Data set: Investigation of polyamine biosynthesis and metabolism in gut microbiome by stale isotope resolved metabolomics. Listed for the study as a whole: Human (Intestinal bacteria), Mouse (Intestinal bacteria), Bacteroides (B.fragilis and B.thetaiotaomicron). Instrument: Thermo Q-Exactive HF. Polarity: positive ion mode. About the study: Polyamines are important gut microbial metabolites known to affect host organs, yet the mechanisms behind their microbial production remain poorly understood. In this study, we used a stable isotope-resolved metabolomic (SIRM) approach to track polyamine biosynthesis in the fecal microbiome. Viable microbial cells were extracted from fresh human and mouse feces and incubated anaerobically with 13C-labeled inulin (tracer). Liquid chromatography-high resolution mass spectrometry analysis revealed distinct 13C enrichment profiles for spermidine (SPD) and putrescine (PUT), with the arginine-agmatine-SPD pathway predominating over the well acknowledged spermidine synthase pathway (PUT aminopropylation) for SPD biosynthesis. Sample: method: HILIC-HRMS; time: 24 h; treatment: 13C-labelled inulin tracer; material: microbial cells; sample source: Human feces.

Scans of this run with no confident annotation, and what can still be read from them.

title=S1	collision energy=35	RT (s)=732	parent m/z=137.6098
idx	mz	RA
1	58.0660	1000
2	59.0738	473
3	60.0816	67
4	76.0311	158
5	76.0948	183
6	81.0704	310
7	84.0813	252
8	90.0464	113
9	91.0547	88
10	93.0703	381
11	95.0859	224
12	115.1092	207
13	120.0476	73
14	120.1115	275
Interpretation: Unknown.

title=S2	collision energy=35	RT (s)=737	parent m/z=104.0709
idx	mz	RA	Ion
1	58.0659	99	C3H8N+
2	60.0816	1000	C3H10N+
3	75.1006	67
4	86.0606	46	C4H8NO+
5	87.0445	71	C4H7O2+
Interpretation: Likely formula C4H9NO2 ([M+H]+, ion C4H10NO2+). Estimated probability 0.73. The spectrum may be mixed.

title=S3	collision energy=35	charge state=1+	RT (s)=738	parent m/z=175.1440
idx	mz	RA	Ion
1	70.0659	59	C4H8N+
2	84.0813	1000	C5H10N+
3	85.0845	31
4	88.0221	58
5	130.0323	47
6	130.0863	729	C6H12NO2+
7	130.1225	150	C7H16NO+
8	158.1175	31
9	175.1440	461	precursor
Interpretation: Likely formula C8H18N2O2 ([M+H]+, ion C8H19N2O2+). Class: Carboxylic acids and derivatives. Estimated probability 0.81.
Possible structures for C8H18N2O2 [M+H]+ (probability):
- N6,N6-Dimethyllysine, CN(C)CCCCC(N)C(=O)O, p=38%
- 2-amino-6-(ethylamino)hexanoic acid, CCNCCCCC(N)C(=O)O, p=5%
- other, p=57%

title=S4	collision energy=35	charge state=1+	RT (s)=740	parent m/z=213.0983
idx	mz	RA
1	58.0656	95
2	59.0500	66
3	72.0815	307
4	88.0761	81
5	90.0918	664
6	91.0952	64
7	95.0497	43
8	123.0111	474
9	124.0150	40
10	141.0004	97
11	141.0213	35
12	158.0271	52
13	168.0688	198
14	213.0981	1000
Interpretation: The ion is C7H18NO4S+. Class: Organic sulfonic acids and derivatives. What was isolated is the M+1 isotope of that ion. Estimated probability 0.98.

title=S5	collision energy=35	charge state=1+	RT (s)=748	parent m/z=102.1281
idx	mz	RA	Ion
1	58.0659	42	C3H8N+
2	72.0815	18	C4H10N+
3	74.0971	125	C4H12N+
4	102.1281	1000	precursor
Interpretation: [M+H]+ of C6H15N, probably Triethylamine, CCN(CC)CC. Estimated probability 0.77.
Possible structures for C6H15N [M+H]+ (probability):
- Triethylamine, CCN(CC)CC, p=77%
- other, p=23%

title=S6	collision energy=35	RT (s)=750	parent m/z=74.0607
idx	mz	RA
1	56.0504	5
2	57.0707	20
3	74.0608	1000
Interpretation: Tentative composition C3H8NO+.

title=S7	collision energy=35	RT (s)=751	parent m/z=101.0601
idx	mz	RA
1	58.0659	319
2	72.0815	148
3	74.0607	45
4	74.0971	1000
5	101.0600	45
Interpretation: No annotation.

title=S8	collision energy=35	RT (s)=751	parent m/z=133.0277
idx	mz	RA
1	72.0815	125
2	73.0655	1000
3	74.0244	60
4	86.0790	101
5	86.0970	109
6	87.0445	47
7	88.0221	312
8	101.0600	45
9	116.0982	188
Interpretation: No annotation.

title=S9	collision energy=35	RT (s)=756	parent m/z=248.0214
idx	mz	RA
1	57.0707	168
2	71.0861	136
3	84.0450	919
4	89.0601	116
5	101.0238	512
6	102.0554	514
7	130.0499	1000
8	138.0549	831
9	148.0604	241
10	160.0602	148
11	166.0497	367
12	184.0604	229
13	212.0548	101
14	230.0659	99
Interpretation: Candidate ion formulas, none certain: C8H10NO6S+, score 0.33. Fragments with one fitting formula: 138.0549 C7H8NO2+, 130.0499 C5H8NO3+, 102.0554 C4H8NO2+, 101.0238 C4H5O3+, 89.0601 C4H9O2+, 84.0450 C4H6NO+. Commonly read as 84.0450 (glutamate or glutamine fragment), though other structures fit.

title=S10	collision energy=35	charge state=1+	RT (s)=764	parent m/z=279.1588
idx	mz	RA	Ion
1	57.0708	57	C4H9+
2	149.0233	1000	C8H5O3+
3	150.0266	43
Interpretation: [M+H]+ of C16H22O4; a weak lead is Dibutyl phthalate, CCCCOC(=O)c1ccccc1C(=O)OCCCC or something close to it. Class: Benzene and substituted derivatives. Estimated probability 0.55.
Possible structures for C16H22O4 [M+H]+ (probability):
- Dibutyl phthalate, CCCCOC(=O)c1ccccc1C(=O)OCCCC, p=55%
- Diisobutyl phthalate, CC(C)COC(=O)c1ccccc1C(=O)OCC(C)C, p=11%
- other, p=34%

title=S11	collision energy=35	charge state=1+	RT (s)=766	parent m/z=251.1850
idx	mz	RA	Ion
1	57.0344	70	C3H5O+
2	59.0500	1000	C3H7O+
3	84.0450	155
4	84.0813	59
5	101.0599	38
6	104.1073	41
7	117.0913	85	C6H13O2+
8	130.0499	67
Interpretation: Likely formula C12H26O5 ([M+H]+, ion C12H27O5+). Class: Organooxygen compounds. This scan alone may not settle the call. Estimated probability 0.93.
Possible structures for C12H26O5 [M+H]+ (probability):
- Tetrapropylene glycol, CC(O)COC(C)COC(C)COC(C)CO, p=48%
- CC(O)COCC(C)OC(C)COCC(C)O, p=6%
- 1-[2-[2-(2-hydroxypropoxy)propoxy]propoxy]propan-2-ol, CC(O)COCC(C)OCC(C)OCC(C)O, p=5%
- 3-[3-[3-(3-hydroxypropoxy)propoxy]propoxy]propan-1-ol, OCCCOCCCOCCCOCCCO, p=3%
- other, p=38%

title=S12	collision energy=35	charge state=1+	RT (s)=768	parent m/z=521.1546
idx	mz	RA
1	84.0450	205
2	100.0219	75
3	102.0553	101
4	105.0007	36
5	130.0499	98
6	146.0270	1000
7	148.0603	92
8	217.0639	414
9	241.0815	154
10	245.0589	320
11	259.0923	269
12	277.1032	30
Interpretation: Fragments with one fitting formula: 130.0499 C5H8NO3+, 102.0553 C4H8NO2+, 84.0450 C4H6NO+. Commonly read as 84.0450 (glutamate or glutamine fragment), though other structures fit.

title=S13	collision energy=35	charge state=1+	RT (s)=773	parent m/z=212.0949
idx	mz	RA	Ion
1	58.0661	17	C3H8N+
2	59.0499	14	C3H7O+
3	72.0815	66	C4H10N+
4	90.0918	136	C4H12NO+
5	123.0111	106	C3H7O3S+
6	168.0687	47	C5H14NO3S+
7	212.0949	1000	precursor
Interpretation: The ion is C7H18NO4S+. Class: Organic sulfonic acids and derivatives. Estimated probability 1.00.
Possible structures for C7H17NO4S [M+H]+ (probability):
- C[N+](C)(CCO)CCCS(=O)(=O)[O-], p=30%
- other, p=70%

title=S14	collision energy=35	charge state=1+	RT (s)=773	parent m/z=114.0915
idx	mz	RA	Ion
1	68.0503	8	C4H6N+
2	69.0707	35	C5H9+
3	79.0549	43	C6H7+
4	96.0812	37	C6H10N+
5	97.0653	14	C6H9O+
6	114.0916	1000	precursor
Interpretation: [M+H]+ of C6H11NO, probably Caprolactam, OC1=NCCCCC1. Estimated probability 0.72.
Possible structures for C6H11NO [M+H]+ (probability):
- Caprolactam, OC1=NCCCCC1, p=72%
- other, p=28%

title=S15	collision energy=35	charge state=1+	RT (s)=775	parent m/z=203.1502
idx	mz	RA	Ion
1	70.0659	491	C4H8N+
2	71.0611	122	C3H7N2+
3	72.0815	57	C4H10N+
4	88.0875	391	C3H10N3+
5	115.0869	28	C5H11N2O+
6	116.0707	466	C5H10NO2+
7	158.0925	78	C6H12N3O2+
8	158.1288	276	C7H16N3O+
9	203.1501	1000	precursor
Interpretation: [M+H]+ of C8H18N4O2; best candidate, uncertain: Symmetric dimethylarginine, CN=C(NC)NCCCC(N)C(=O)O. Class: Carboxylic acids and derivatives. Estimated probability 0.53.
Possible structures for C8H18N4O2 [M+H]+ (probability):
- Symmetric dimethylarginine, CN=C(NC)NCCCC(N)C(=O)O, p=53%
- N,N-dimethylarginine, [H]N=C(NCCCC(N)C(=O)O)N(C)C, p=12%
- other, p=35%
